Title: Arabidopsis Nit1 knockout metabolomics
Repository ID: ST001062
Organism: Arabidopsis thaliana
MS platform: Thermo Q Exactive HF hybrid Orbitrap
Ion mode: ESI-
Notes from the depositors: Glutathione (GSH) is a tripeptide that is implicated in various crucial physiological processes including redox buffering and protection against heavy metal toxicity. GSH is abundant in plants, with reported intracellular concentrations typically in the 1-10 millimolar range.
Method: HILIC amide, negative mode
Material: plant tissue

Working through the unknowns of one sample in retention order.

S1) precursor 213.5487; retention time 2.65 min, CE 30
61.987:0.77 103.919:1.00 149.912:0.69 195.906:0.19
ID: Reads as inorganic or metal-containing ion.

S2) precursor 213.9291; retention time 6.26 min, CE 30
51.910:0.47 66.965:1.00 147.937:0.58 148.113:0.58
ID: Reads as inorganic or metal-containing ion.

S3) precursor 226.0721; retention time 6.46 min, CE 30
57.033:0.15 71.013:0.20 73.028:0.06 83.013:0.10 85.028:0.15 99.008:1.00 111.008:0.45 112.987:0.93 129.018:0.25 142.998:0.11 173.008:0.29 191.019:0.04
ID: Best ion formula, uncertain: C10H12NO5-. The spectrum may be mixed.
Annotated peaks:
57.033 = C3H5O-
71.013 = C3H3O2-
73.028 = C3H5O2-
83.013 = C4H3O2-
85.028 = C4H5O2-
99.008 = C4H3O3-
111.008 = C5H3O3-
112.987 = C4HO4-
129.018 = C5H5O4- loss of C5H7NO
142.998 = C5H3O5- loss of C5H9N

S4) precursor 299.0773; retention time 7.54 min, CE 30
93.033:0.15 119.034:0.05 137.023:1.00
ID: Likely formula C13H16O8 ([M-H]-, ion C13H15O8-).
Annotated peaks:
93.033 = C6H5O-
119.034 = C4H7O4-
137.023 = C7H5O3-
Chance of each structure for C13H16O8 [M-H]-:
0.06 O=C(O)c1ccccc1OC1OC(O)C(O)C(O)C1CO
0.06 O=C(O)c1cccc(OC2OC(CO)C(O)C(O)C2O)c1
0.05 Benzoic acid + 1O, O-Hex, O=C(O)c1ccc(OC2OC(CO)C(O)C(O)C2O)cc1
0.03 glucosyl salicylate, O=C(OC1OC(CO)C(O)C(O)C1O)c1ccccc1O
0.80 something else

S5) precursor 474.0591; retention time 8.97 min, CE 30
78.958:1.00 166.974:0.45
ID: Tentative formulas, best first: C21H17NO10P- (score 0.22, explains 87%).

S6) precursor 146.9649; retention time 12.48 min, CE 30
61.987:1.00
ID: Reads as inorganic or metal-containing ion.
